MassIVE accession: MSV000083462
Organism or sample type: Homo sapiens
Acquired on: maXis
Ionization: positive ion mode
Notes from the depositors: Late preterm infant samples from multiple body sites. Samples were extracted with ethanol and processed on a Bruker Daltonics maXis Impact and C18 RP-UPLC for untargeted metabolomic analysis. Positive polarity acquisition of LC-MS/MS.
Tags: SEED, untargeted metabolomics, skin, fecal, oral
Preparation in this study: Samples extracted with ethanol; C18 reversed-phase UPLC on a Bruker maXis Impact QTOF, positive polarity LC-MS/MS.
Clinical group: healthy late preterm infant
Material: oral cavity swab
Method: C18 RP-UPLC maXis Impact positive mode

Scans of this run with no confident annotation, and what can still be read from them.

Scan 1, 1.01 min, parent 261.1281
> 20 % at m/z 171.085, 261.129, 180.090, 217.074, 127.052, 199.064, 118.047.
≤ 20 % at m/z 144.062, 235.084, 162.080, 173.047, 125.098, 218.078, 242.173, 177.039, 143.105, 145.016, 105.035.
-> Candidate ion formulas, none certain: C11H21N2O3S+ 0.10. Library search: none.

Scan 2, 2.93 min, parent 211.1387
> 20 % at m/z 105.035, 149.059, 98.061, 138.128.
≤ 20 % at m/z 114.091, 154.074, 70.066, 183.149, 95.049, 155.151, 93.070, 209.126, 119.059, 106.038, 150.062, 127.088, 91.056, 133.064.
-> No formula scored well. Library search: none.

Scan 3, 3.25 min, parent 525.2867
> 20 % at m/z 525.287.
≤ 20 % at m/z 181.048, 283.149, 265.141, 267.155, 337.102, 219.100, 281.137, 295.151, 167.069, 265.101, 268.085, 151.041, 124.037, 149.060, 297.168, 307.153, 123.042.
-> Likely undecaethylene glycol, OCCOCCOCCOCCOCCOCCOCCOCCOCCOCCOCCO (C22H46O12, [M+Na]+). This ion alone may not settle the call. Estimated probability 0.77.
Peaks: 525.287: C22H46NaO12+ (precursor); 149.060: C9H9O2+
